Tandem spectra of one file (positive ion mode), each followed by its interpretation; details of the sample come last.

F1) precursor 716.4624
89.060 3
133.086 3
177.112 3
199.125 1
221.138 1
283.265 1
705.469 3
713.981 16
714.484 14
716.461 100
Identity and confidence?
Tentative composition C34H70NO12S+. This scan alone may not settle the call. Elutes at 441 s.

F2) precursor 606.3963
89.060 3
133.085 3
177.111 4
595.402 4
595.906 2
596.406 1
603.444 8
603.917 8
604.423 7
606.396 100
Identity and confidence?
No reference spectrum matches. No confident formula. Fragments with one fitting formula: 89.060 C4H9O2+. Commonly read as 89.060 (polyethylene glycol unit), though other structures fit. Elutes at 446 s.

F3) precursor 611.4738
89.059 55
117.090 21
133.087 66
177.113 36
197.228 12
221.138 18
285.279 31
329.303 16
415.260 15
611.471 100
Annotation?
Tentative composition C32H67O10+. This scan alone may not settle the call. Elutes at 424 s.

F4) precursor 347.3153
85.101 21 C6H13+
89.060 98
99.116 5 C7H15+
107.069 6
113.130 5
133.086 42
134.092 4
151.095 100 C6H15O4+
152.100 5
347.312 28 C20H43O4+ (precursor)
What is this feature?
Ion C20H43O4+, likely [M+H]+ of C20H42O4; structure open. This scan alone may not settle the call. (p = 0.85). Elutes at 430 s.
Candidates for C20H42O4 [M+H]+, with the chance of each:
2-[2-(2-tetradecoxyethoxy)ethoxy]ethanol, CCCCCCCCCCCCCCOCCOCCOCCO: 0.34
2-[2-(2-tetradecan-5-yloxyethoxy)ethoxy]ethanol, CCCCCCCCCC(CCCC)OCCOCCOCCO: 0.03
something else: 0.63

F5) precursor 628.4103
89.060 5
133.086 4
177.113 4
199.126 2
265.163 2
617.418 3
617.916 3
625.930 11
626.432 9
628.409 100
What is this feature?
Tentative composition C30H62NO10S+. This scan alone may not settle the call. Elutes at 444 s.

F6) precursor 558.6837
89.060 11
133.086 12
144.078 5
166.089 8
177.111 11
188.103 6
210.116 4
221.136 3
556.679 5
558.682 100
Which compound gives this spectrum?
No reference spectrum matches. No confident formula. Fragments with one fitting formula: 133.086 C6H13O3+, 89.060 C4H9O2+. Commonly read as 133.086 (polyethylene glycol unit), 89.060 (polyethylene glycol unit), though other structures fit. Elutes at 436 s.

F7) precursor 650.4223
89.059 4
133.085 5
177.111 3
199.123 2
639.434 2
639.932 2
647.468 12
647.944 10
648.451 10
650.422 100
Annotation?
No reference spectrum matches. No confident formula. Fragments with one fitting formula: 133.085 C6H13O3+, 89.059 C4H9O2+. Commonly read as 133.085 (polyethylene glycol unit), 89.059 (polyethylene glycol unit), though other structures fit. Elutes at 444 s.

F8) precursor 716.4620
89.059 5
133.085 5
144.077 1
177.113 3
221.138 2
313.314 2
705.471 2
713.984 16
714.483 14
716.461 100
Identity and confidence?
Tentative composition C34H70NO12S+. This scan alone may not settle the call. Elutes at 442 s.

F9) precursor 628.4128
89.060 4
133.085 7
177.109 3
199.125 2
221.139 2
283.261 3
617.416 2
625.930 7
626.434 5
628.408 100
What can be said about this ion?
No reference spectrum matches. No confident formula. Fragments with one fitting formula: 89.060 C4H9O2+. Commonly read as 89.060 (polyethylene glycol unit), though other structures fit. Elutes at 443 s.

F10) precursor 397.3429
114.055 34 C5H8NO2+
131.081 100 C5H11N2O2+
132.084 5
397.343 95 C23H45N2O3+ (precursor)
Which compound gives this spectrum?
Ion C23H45N2O3+, likely [M+H]+ of C23H44N2O3; structure open. (p = 0.79). Elutes at 441 s.
Candidates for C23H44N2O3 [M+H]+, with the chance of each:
CCCCCCCCCCCCCCCCCC(=O)NCCN1CCOC1=O (in silico): 0.16
something else: 0.84

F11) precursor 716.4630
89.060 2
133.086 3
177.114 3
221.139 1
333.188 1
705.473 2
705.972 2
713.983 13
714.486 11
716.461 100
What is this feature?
Tentative composition C34H70NO12S+. This scan alone may not settle the call. Elutes at 440 s.

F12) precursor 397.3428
113.071 4 C5H9N2O+
114.055 36 C5H8NO2+
131.081 100 C5H11N2O2+
132.084 5
397.343 94 C23H45N2O3+ (precursor)
Which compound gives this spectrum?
Ion C23H45N2O3+, likely [M+H]+ of C23H44N2O3; structure open. (p = 0.79). Elutes at 440 s.
Candidates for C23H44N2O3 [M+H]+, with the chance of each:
CCCCCCCCCCCCCCCCCC(=O)NCCN1CCOC1=O (in silico): 0.16
something else: 0.84

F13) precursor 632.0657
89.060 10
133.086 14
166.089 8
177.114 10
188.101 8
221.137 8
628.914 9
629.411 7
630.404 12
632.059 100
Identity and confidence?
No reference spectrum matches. No confident formula. Fragments with one fitting formula: 133.086 C6H13O3+, 89.060 C4H9O2+. Commonly read as 133.086 (polyethylene glycol unit), 89.060 (polyethylene glycol unit), though other structures fit. Elutes at 431 s.

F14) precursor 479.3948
85.101 25 C6H13+
89.060 79
99.117 11 C7H15+
133.085 93
177.111 32
283.175 44 C12H27O7+
285.282 13
329.310 13
477.339 14
479.393 100 C26H55O7+ (precursor)
Which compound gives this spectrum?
Ion C26H55O7+, likely [M+H]+ of C26H54O7; structure open. This scan alone may not settle the call. (p = 0.75). Elutes at 426 s.
Candidates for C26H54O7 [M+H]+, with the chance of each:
3,6,9,12,15,18-Hexaoxadotriacontan-1-ol, CCCCCCCCCCCCCCOCCOCCOCCOCCOCCOCCO: 0.18
CCCCCCCCCCOCCOCCOCCOCCOCCOCCCCCCO: 0.03
something else: 0.79

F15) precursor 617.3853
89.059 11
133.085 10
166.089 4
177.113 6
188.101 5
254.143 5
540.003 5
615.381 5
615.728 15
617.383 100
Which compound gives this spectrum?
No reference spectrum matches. No confident formula. Fragments with one fitting formula: 89.059 C4H9O2+. Commonly read as 89.059 (polyethylene glycol unit), though other structures fit. Elutes at 432 s.

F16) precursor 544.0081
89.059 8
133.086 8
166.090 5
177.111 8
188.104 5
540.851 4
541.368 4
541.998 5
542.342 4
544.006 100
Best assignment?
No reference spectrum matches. No confident formula. Fragments with one fitting formula: 133.086 C6H13O3+, 89.059 C4H9O2+. Commonly read as 133.086 (polyethylene glycol unit), 89.059 (polyethylene glycol unit), though other structures fit. Elutes at 437 s.

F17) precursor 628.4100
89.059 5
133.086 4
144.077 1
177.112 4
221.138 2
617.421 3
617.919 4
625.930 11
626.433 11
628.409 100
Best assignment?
Tentative composition C30H62NO10S+. This scan alone may not settle the call. Elutes at 445 s.

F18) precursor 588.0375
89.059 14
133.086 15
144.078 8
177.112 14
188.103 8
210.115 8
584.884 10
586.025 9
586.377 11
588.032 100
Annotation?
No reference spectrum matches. No confident formula. Fragments with one fitting formula: 133.086 C6H13O3+, 89.059 C4H9O2+. Commonly read as 133.086 (polyethylene glycol unit), 89.059 (polyethylene glycol unit), though other structures fit. Elutes at 433 s.

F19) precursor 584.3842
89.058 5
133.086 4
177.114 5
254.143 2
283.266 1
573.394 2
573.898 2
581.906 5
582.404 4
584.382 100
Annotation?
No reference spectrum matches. No confident formula. Fragments with one fitting formula: 133.086 C6H13O3+. Commonly read as 133.086 (polyethylene glycol unit), though other structures fit. Elutes at 446 s.

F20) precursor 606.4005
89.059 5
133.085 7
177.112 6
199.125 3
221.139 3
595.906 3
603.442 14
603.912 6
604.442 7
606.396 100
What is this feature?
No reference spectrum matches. No confident formula. Fragments with one fitting formula: 133.085 C6H13O3+, 89.059 C4H9O2+. Commonly read as 133.085 (polyethylene glycol unit), 89.059 (polyethylene glycol unit), though other structures fit. Elutes at 444 s.

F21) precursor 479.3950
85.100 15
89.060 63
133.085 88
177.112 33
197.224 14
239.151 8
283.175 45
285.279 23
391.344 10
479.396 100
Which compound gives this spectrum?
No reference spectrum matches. Formula candidates: C26H55O7+ 0.54. The first would be C26H54O7 as [M+H]+. Under C26H55O7+: peaks explained: 285.279 C18H37O2+, 283.175 C12H27O7+, 85.100 C6H13+. Elutes at 427 s.

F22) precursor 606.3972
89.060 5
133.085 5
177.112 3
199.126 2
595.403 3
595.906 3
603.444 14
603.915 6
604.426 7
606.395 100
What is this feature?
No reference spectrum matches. No confident formula. Fragments with one fitting formula: 89.060 C4H9O2+. Commonly read as 89.060 (polyethylene glycol unit), though other structures fit. Elutes at 445 s.

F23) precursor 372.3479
88.075 25 C4H10NO+
106.086 100 C4H12NO2+
311.292 24 C20H39O2+ loss of C2H7NO
312.299 5
354.334 9
370.299 11
372.347 90 C22H46NO3+ (precursor)
Annotation?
Likely N,N-bis(2-hydroxyethyl)octadecanamide, CCCCCCCCCCCCCCCCCC(=O)N(CCO)CCO or a close isomer (C22H45NO3, [M+H]+). Class: Fatty Acyls. (p = 0.76). Elutes at 427 s.
Candidates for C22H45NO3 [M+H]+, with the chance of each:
N,N-bis(2-hydroxyethyl)octadecanamide, CCCCCCCCCCCCCCCCCC(=O)N(CCO)CCO: 0.76
something else: 0.24

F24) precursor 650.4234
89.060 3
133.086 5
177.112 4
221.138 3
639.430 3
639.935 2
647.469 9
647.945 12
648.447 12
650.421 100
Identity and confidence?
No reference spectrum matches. No confident formula. Fragments with one fitting formula: 133.086 C6H13O3+, 89.060 C4H9O2+. Commonly read as 133.086 (polyethylene glycol unit), 89.060 (polyethylene glycol unit), though other structures fit. Elutes at 443 s.

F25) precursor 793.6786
114.054 11 C5H8NO2+
131.081 45 C5H11N2O2+
397.343 100 C23H45N2O3+
398.346 28
What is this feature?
Tentative composition C46H89N4O6+. This ion alone may not settle the call. (p = 0.69). Elutes at 439 s.

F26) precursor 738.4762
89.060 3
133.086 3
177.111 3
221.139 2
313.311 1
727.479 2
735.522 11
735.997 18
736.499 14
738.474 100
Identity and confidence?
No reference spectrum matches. No confident formula. Fragments with one fitting formula: 133.086 C6H13O3+, 89.060 C4H9O2+. Commonly read as 133.086 (polyethylene glycol unit), 89.060 (polyethylene glycol unit), though other structures fit. Elutes at 439 s.

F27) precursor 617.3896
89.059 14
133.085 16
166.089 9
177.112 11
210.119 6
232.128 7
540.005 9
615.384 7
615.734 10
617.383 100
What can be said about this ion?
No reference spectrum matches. No confident formula. Fragments with one fitting formula: 89.059 C4H9O2+. Commonly read as 89.059 (polyethylene glycol unit), though other structures fit. Elutes at 431 s.

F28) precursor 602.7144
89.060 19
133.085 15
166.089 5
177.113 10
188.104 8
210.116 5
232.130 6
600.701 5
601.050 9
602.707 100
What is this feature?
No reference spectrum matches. No confident formula. Fragments with one fitting formula: 89.060 C4H9O2+. Commonly read as 89.060 (polyethylene glycol unit), though other structures fit. Elutes at 432 s.

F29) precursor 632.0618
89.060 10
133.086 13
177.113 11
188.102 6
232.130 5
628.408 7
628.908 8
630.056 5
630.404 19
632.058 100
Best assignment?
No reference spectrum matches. No confident formula. Fragments with one fitting formula: 133.086 C6H13O3+, 89.060 C4H9O2+. Commonly read as 133.086 (polyethylene glycol unit), 89.060 (polyethylene glycol unit), though other structures fit. Elutes at 431 s.

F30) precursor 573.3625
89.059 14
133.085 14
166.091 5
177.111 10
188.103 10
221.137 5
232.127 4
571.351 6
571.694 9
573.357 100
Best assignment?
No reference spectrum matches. No confident formula. Fragments with one fitting formula: 89.059 C4H9O2+. Commonly read as 89.059 (polyethylene glycol unit), though other structures fit. Elutes at 434 s.
